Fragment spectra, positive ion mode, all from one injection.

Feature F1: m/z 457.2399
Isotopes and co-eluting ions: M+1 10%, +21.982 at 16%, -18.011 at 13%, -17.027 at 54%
- tall (>30%): 86.0966 [C5H12N+]	110.0711 [C5H8N3+]	156.0768 [C6H10N3O2+]
- medium (10-30%): 70.0652 [C4H8N+]	84.0805 [C5H10N+]	128.1073 [C7H14NO+]	173.1287 [C8H17N2O2+]
- short (<10%): 83.0604 [C4H7N2+]	85.8903	159.0354	174.9124
Assignment: Best ion formula, uncertain: C19H33N6O7+. Retention time: 8.6 min. Energy setting: 50.

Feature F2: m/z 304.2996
- tall (>30%): 58.0651 [C3H8N+]	72.0808 [C4H10N+]	91.0541 [C7H7+]
- medium (10-30%): 70.0652 [C4H8N+]	84.0442	129.1022	212.2372 [C14H30N+ (C7H8 lost)]	304.3002 [precursor]
- short (<10%): 102.0551	110.0719	112.0869	127.1457	130.0498	148.0604	203.1139	258.9114
Assignment: Likely Benzododecinium, CCCCCCCCCCCC[N+](C)(C)Cc1ccccc1 or a close isomer (C21H38N, [M]+). Likely class: Benzene and substituted derivatives. The spectrum may be mixed. Retention time: 9.8 min. Energy setting: 50.
Structure candidates for C21H38N [M]+, most likely first: Benzododecinium, CCCCCCCCCCCC[N+](C)(C)Cc1ccccc1: 89%; not listed: 11%

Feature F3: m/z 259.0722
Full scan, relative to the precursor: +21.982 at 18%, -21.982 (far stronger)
- tall (>30%): 70.0651 [C4H8N+]	72.0807 [C4H10N+]	79.9543	116.9350	152.8618
Assignment: Tentatively Serylmethionine, CSCCC(NC(=O)C(N)CO)C(=O)O or a related isomer (C8H16N2O4S, [M+Na]+). Likely class: Carboxylic acids and derivatives. Another ion of the same compound would help confirm this. Retention time: 8.8 min. Energy setting: 50.

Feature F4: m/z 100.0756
- tall (>30%): 56.0494 [C3H6N+ (C2H4O lost)]	100.0756 [precursor]
- short (<10%): 86.0929	97.6346
Assignment: Ion formula C5H10NO+; adduct and structure open. Retention time: 9.6 min. Energy setting: 50.

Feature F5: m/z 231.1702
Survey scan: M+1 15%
- tall (>30%): 72.0807 [C4H10N+]	86.0963 [C5H12N+]
- medium (10-30%): 55.0542 [C4H7+]	70.0650 [C4H8N+]
- short (<10%): 69.0697 [C5H9+]	71.0683	185.1106
Assignment: Likely Valylleucine, CC(C)CC(NC(=O)C(N)C(C)C)C(=O)O or a close isomer (C11H22N2O3, [M+H]+). Retention time: 9.3 min. Energy setting: 50.
Structure candidates for C11H22N2O3 [M+H]+, most likely first: Valylleucine, CC(C)CC(NC(=O)C(N)C(C)C)C(=O)O: 28%; ValylIsoleucine, CCC(C)C(NC(=O)C(N)C(C)C)C(=O)O: 4%; not listed: 68%

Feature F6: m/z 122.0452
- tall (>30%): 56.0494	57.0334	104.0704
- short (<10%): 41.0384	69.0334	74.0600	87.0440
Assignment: Best ion formula, uncertain: C3H8NO4+. The spectrum may be mixed. Retention time: 9.0 min. Energy setting: 50.

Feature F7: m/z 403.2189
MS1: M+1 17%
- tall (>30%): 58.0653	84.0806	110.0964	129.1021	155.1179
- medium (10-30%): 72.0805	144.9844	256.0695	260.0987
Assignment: Fragments with one fitting formula: 155.1179 C8H15N2O+, 129.1021 C6H13N2O+, 110.0964 C7H12N+, 84.0806 C5H10N+, 72.0805 C4H10N+, 58.0653 C3H8N+. Possible markers: 84.0806 (lysine or pipecolate immonium). Retention time: 9.7 min. Energy setting: 50.

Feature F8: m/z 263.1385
- tall (>30%): 62.9816	70.0650 [C4H8N+]
- medium (10-30%): 233.0868
- short (<10%): 86.0962 [C5H12N+]	129.9872	162.0504	176.0654	245.0867
Assignment: Likely Prolylyphenylalanine, O=C(O)C(Cc1ccccc1)NC(=O)C1CCCN1 or a close isomer (C14H18N2O3, [M+H]+). The spectrum may be mixed. Retention time: 8.2 min. Energy setting: 50.
Structure candidates for C14H18N2O3 [M+H]+, most likely first: Prolylyphenylalanine, O=C(O)C(Cc1ccccc1)NC(=O)C1CCCN1: 75%; not listed: 25%

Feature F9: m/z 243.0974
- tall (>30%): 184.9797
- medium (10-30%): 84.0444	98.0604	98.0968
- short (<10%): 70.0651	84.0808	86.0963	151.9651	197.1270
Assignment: Fragments with one fitting formula: 98.0968 C6H12N+, 98.0604 C5H8NO+, 86.0963 C5H12N+, 84.0808 C5H10N+, 84.0444 C4H6NO+, 70.0651 C4H8N+. The spectrum may be mixed. Retention time: 8.2 min. Energy setting: 50.

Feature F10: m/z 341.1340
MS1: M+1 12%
- tall (>30%): 70.0650 [C4H8N+]	97.0282 [C5H5O2+]	166.0863 [C9H12NO2+]
- medium (10-30%): 69.0336 [C4H5O+]	341.1357 [precursor]
- short (<10%): 63.0352	114.0554 [C5H8NO2+]	138.0918 [C8H12NO+]	288.6821
Assignment: Ion C15H21N2O7+, likely [M+H]+ of C15H20N2O7; structure open. Retention time: 8.0 min. Energy setting: 50.

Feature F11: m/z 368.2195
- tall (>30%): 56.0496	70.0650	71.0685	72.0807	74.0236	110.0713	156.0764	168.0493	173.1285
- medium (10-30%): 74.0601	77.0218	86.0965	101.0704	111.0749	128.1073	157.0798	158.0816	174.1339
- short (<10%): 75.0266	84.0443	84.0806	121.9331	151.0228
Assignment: Fragments with one fitting formula: 173.1285 C8H17N2O2+, 156.0764 C6H10N3O2+, 128.1073 C7H14NO+, 110.0713 C5H8N3+, 101.0704 C4H9N2O+, 86.0965 C5H12N+, 84.0806 C5H10N+, 84.0443 C4H6NO+, 74.0601 C3H8NO+, 74.0236 C2H4NO2+, 72.0807 C4H10N+, 70.0650 C4H8N+, 56.0496 C3H6N+. Possible markers: 110.0713 (histidine immonium), 70.0650 (proline immonium). The spectrum may be mixed. Retention time: 9.4 min. Energy setting: 50.

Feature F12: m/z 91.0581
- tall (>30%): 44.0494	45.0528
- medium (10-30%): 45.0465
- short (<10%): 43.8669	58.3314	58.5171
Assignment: Ion formula C3H8NO2+; adduct and structure open. The selected precursor is its M+1 isotope peak. Retention time: 9.0 min. Energy setting: 50.

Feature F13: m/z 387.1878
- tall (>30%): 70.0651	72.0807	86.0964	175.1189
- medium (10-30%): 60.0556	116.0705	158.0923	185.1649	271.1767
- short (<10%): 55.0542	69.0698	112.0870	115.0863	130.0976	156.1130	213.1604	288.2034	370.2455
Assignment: Candidate ion formulas, none certain: C17H31N4O2S2+ (86% of fragment height). Fragments with one fitting formula: 158.0923 C6H12N3O2+, 156.1130 C7H14N3O+, 130.0976 C5H12N3O+, 116.0705 C5H10NO2+, 115.0863 C5H11N2O+, 112.0870 C5H10N3+, 86.0964 C5H12N+, 72.0807 C4H10N+, 70.0651 C4H8N+, 69.0698 C5H9+, 55.0542 C4H7+. Possible markers: 86.0964 (leucine or isoleucine immonium), 70.0651 (proline immonium). The spectrum may be mixed. Retention time: 9.7 min. Energy setting: 50.

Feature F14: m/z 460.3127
- tall (>30%): 84.0807 [C5H10N+]	129.1021 [C6H13N2O+]
- medium (10-30%): 72.0808 [C4H10N+]	74.0601 [C3H8NO+]	86.0963 [C5H12N+]
- short (<10%): 56.0495 [C3H6N+]	70.0652 [C4H8N+]	84.0445 [C4H6NO+]	144.1848	147.1129 [C6H15N2O2+]	185.1635	222.1187 [C6H16N5O4+]	230.1505 [C10H20N3O3+]	241.2916	256.1697	329.2183 [C15H29N4O4+]	344.8765
Assignment: Ion C21H42N5O6+, likely [M+H]+ of C21H41N5O6; structure open. Retention time: 9.4 min. Energy setting: 50.
Structure candidates for C21H41N5O6 [M+H]+, most likely first: CC(C)CC(NC(=O)C(NC(=O)C(N)CCCCN)C(C)C)C(=O)NC(C(=O)O)C(C)O (in silico): 8%; CCC(C)C(NC(=O)C(NC(=O)C(N)CCCCN)C(C)C)C(=O)NC(C(=O)O)C(C)O (in silico): 3%; not listed: 89%

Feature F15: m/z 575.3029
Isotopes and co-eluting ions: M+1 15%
- tall (>30%): 69.0978	70.0651 [C4H8N+]	84.0443 [C4H6NO+]	84.0805 [C5H10N+]	86.0966 [C5H12N+]	97.0221	129.1026 [C6H13N2O+]	241.1216 [C16H17O2+]	258.1452 [C11H20N3O4+]
Assignment: Best ion formula, uncertain: C24H43N6O10+. Retention time: 9.8 min. Energy setting: 50.

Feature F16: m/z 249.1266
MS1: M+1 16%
- tall (>30%): 72.0809 [C4H10N+]
- medium (10-30%): 55.4532	58.6345	62.6169	86.2545
Assignment: Ion C10H21N2O3S+, likely [M+H]+ of C10H20N2O3S; structure open. This scan alone may not settle the call. Retention time: 8.2 min. Energy setting: 50.

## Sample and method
MS platform: Thermo Orbitrap Exploris 240
Run type: pooled QC
Sample: material: Bacterial cells
Project: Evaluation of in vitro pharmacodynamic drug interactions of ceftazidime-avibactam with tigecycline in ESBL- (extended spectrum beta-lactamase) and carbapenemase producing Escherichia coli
